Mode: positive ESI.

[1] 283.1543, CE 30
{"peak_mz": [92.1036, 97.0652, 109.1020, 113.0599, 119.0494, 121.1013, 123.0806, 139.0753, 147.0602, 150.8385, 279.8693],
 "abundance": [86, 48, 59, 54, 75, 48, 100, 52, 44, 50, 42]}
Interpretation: Ion formula probably C15H23O5+. (p = 0.80) The spectrum may be mixed. Retention time: 4.6 min.
Candidates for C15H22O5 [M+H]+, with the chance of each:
  COC(=O)C(CCC1(C)C(=O)C=CCC1C)C(=O)OC 9%
  CC1=CC2OC3C(O)C(O)C(C)(C2(C)CC1O)C31CO1 (in silico) 5%
  other 86%
Peaks:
  m/z 139.0753 C8H11O2+
  m/z 123.0806 C8H11O+
  m/z 121.1013 C9H13+
  m/z 119.0494 C8H7O+
  m/z 113.0599 C6H9O2+
  m/z 109.1020 C8H13+
  m/z 97.0652 C6H9O+

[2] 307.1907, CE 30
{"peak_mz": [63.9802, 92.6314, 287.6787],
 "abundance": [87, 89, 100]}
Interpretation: Ion formula probably C18H27O4+. A better scan would help confirm this. Some main peaks are unassigned, so the spectrum may be mixed. The spectrum may be mixed. Retention time: 4.6 min.

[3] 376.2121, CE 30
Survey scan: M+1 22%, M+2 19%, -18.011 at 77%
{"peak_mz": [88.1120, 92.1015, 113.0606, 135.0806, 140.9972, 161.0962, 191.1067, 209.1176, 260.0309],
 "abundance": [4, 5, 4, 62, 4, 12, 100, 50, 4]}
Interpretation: Ion formula C21H30NO5+; adduct and structure open. Another ion of the same compound would help confirm this. (p = 0.98). Retention time: 4.6 min.
Peaks:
  m/z 209.1176 C12H17O3+
  m/z 161.0962 C11H13O+
  m/z 135.0806 C9H11O+
  m/z 88.1120 C5H14N+

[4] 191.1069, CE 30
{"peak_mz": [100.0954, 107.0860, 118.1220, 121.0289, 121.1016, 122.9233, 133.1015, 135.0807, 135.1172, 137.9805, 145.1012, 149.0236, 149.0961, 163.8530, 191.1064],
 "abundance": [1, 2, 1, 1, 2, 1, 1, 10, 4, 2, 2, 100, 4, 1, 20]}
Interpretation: Ion formula C12H15O2+; adduct and structure open. Another ion of the same compound would help confirm this. Some main peaks are unassigned, so the spectrum may be mixed. The spectrum may be mixed. Retention time: 4.6 min.

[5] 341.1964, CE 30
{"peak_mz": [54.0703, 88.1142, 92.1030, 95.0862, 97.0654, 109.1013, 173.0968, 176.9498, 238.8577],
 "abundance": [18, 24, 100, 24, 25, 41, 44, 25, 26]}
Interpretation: Ion formula probably C18H29O6+. The call may need more than this one scan. Some main peaks are unassigned, so the spectrum may be mixed. The spectrum may be mixed. Retention time: 4.6 min.

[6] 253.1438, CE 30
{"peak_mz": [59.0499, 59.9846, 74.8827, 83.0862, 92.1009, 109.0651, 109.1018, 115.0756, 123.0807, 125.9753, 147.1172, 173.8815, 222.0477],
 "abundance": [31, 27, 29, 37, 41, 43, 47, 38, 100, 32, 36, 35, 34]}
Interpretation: Ion formula C14H21O4+; adduct and structure open. A better scan would help confirm this. (p = 0.97) The spectrum may be mixed. Retention time: 4.6 min.
Peaks:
  m/z 147.1172 C11H15+
  m/z 123.0807 C8H11O+
  m/z 115.0756 C6H11O2+
  m/z 109.1018 C8H13+
  m/z 109.0651 C7H9O+
  m/z 83.0862 C6H11+
  m/z 59.0499 C3H7O+

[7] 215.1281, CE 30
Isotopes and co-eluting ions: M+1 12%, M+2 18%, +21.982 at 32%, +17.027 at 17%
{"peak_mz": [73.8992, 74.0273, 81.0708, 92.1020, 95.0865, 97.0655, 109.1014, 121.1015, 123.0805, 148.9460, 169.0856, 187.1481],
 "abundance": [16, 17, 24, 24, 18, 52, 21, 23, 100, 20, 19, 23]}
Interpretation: Likely formula C11H18O4 ([M+H]+, ion C11H19O4+). (p = 0.70). Retention time: 4.6 min.
Peaks:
  m/z 123.0805 C8H11O+ (C3H8O3 lost)
  m/z 121.1015 C9H13+ (C2H6O4 lost)
  m/z 109.1014 C8H13+
  m/z 97.0655 C6H9O+
  m/z 95.0865 C7H11+
  m/z 81.0708 C6H9+

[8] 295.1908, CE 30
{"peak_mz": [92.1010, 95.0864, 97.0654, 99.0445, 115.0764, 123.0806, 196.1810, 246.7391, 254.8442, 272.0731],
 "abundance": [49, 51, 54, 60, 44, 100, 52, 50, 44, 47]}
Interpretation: Ion formula probably C17H27O4+. (p = 0.83) The spectrum may be mixed. Retention time: 4.6 min.
Candidates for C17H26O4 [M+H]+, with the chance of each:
  CCC1OC(=O)C(C)C(=O)C(C)CC(C)C(=O)C=CC1C 12%
  other 88%
Peaks:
  m/z 123.0806 C8H11O+
  m/z 115.0764 C6H11O2+
  m/z 99.0445 C5H7O2+
  m/z 97.0654 C6H9O+
  m/z 95.0864 C7H11+

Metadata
Sample origin: Homo sapiens
Mass spectrometer: Thermo Q Exactive Orbitrap
Extract: methanol
Strain: A375
Material: melanoma cells
Method: positive ion mode, C18 reversed phase
This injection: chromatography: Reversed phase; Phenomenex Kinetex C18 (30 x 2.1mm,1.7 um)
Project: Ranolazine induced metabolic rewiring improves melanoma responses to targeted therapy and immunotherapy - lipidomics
